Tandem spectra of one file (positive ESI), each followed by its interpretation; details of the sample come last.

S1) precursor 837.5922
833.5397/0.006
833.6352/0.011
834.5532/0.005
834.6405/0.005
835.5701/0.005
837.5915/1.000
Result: Tentative composition C42H86NaO14+. Another ion of the same compound would help confirm this. tR 7.6 min.

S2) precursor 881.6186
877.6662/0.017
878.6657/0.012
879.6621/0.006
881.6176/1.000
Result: Tentative composition C44H90NaO15+. Another ion of the same compound would help confirm this. tR 7.6 min.

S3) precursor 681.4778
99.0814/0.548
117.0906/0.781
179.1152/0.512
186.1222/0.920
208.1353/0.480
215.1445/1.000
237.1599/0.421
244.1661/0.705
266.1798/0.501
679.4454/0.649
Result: Unknown. tR 7.6 min.

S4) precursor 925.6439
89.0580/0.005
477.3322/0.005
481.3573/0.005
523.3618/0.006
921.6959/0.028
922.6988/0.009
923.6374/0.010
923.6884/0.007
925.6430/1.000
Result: Tentative composition C46H94NaO16+. Another ion of the same compound would help confirm this. tR 7.6 min.

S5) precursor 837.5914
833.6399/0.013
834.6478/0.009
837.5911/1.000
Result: Tentative composition C42H86NaO14+. Another ion of the same compound would help confirm this. tR 7.6 min.

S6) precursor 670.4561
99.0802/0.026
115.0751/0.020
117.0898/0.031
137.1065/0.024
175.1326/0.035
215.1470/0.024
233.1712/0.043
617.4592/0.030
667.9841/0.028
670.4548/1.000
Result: Small ions: 137.1065 C8H13N2+, 115.0751 C6H11O2+, 99.0802 C6H11O+. tR 7.6 min.

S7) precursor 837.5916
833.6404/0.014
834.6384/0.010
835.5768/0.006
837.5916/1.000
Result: Tentative composition C42H86NaO14+. Another ion of the same compound would help confirm this. tR 7.6 min.

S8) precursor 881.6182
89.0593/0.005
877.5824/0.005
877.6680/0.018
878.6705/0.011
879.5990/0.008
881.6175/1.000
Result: Tentative composition C44H90NaO15+. Another ion of the same compound would help confirm this. tR 7.5 min.

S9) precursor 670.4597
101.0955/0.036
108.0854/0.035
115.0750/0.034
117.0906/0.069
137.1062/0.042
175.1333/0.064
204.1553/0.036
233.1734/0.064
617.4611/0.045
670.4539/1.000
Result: Small ions: 117.0906 C6H13O2+, 115.0750 C6H11O2+. tR 7.6 min.

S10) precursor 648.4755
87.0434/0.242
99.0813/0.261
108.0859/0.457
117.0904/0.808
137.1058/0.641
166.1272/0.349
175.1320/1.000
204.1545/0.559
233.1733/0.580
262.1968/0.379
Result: Small ions: 87.0434 C4H7O2+. tR 7.6 min.

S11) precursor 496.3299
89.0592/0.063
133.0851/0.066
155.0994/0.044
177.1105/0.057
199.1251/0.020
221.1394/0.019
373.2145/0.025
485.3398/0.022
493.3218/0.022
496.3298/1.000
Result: Small ions: 89.0592 C4H9O2+. tR 7.5 min.

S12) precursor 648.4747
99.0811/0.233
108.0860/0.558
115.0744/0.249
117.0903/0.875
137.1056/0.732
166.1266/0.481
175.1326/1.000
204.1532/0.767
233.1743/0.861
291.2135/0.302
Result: No annotation. tR 7.6 min.

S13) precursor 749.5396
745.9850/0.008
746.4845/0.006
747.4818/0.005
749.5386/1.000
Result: Tentative composition C38H78NaO12+. Another ion of the same compound would help confirm this. tR 7.6 min.

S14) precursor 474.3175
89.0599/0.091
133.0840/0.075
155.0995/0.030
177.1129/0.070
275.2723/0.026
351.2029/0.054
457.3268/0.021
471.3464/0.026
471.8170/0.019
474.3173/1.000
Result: Small ions: 89.0599 C4H9O2+. tR 7.6 min.

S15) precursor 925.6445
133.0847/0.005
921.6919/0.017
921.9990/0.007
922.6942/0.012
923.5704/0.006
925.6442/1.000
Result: Tentative composition C46H94NaO16+. Another ion of the same compound would help confirm this. tR 7.5 min.
